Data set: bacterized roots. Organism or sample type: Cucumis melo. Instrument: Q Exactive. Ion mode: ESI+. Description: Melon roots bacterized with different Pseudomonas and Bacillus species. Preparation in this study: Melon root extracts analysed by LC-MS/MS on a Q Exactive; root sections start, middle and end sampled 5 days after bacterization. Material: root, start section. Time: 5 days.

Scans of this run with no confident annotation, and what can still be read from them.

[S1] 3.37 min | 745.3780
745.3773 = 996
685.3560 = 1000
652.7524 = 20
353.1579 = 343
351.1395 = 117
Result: [M+Na]+ of C38H58O13; a weak lead is CC(=O)OC(C)(C)C=CC(=O)C(C)(O)C1C(O)CC2(C)C3CC=C4C(CC(OC5OC(CO)C(O)C(O)C5O)C(O)C4(C)C)C3(C)C(=O)CC12C or something close to it. Class: Steroids and steroid derivatives. (p = 0.51).
Annotated peaks: 745.3773: precursor; 685.3560: C36H54NaO11+; 353.1579: C16H26NaO7+; 351.1395: C25H19O2+
Structure candidates for C38H58O13 [M+Na]+, most likely first: CC(=O)OC(C)(C)C=CC(=O)C(C)(O)C1C(O)CC2(C)C3CC=C4C(CC(OC5OC(CO)C(O)C(O)C5O)C(O)C4(C)C)C3(C)C(=O)CC12C: 0.37; CC(=O)OC(C)(C)C=CC(=O)C(C)(O)C1C(O)CC2(C)C3CC=C4C(CC(O)C(OC5OC(CO)C(O)C(O)C5O)C4(C)C)C3(C)C(=O)CC12C (in silico): 0.04; none of these: 0.59

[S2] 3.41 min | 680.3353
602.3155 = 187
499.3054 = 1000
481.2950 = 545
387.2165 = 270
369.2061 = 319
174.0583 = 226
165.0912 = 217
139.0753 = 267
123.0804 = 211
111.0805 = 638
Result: Low-mass fragments fit 123.0804 C8H11O+, 111.0805 C7H11O+. No confident formula. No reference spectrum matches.

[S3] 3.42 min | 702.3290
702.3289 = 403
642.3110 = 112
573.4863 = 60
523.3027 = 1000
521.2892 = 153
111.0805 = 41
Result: Ion formula probably C35H53NNaO10S+. (p = 0.64).
Annotated peaks: 702.3289: precursor; 642.3110: C35H48NO8S+; 111.0805: C7H11O+

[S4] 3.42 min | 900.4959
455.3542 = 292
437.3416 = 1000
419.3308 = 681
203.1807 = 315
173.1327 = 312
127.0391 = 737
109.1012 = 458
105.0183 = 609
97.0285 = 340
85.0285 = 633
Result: Ion formula probably C45H74NO17+. (p = 0.78).
Annotated peaks: 437.3416: C30H45O2+; 419.3308: C30H43O+; 173.1327: C13H17+; 127.0391: C6H7O3+; 109.1012: C8H13+; 105.0183: C3H5O4+; 97.0285: C5H5O2+; 85.0285: C4H5O2+

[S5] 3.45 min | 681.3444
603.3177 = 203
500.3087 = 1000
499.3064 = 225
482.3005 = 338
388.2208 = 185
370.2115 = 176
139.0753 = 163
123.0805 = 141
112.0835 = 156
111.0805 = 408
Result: Low-mass fragments fit 123.0805 C8H11O+, 111.0805 C7H11O+. No confident formula. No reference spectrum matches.

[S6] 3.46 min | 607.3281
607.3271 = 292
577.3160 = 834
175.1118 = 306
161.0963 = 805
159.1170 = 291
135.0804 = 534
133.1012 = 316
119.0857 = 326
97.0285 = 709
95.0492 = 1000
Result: Ion formula probably C36H47O8+. This ion alone may not settle the call. (p = 0.89).
Annotated peaks: 607.3271: precursor; 577.3160: C35H45O7+; 175.1118: C12H15O+; 161.0963: C11H13O+; 159.1170: C12H15+; 135.0804: C9H11O+; 133.1012: C10H13+; 119.0857: C9H11+; 97.0285: C5H5O2+; 95.0492: C6H7O+

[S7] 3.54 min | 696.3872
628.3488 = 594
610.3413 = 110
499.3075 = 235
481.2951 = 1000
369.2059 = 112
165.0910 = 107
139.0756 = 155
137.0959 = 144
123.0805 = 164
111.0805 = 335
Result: Low-mass fragments fit 123.0805 C8H11O+, 111.0805 C7H11O+. Tentative formulas, best first: C36H59NO10P+, score 0.29. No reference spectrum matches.

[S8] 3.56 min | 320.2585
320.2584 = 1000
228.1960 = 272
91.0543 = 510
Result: C20H34NO2+; most likely C20H34NO2 as [M]+. No structure assigned. Class: Benzene and substituted derivatives. (p = 0.85).
Annotated peaks: 320.2584: precursor; 228.1960: C13H26NO2+; 91.0543: C7H7+
Structure candidates for C20H34NO2 [M]+, most likely first: C[N+](C)(CCCCCCCCCCC(=O)O)Cc1ccccc1 (in silico): 0.16; none of these: 0.84
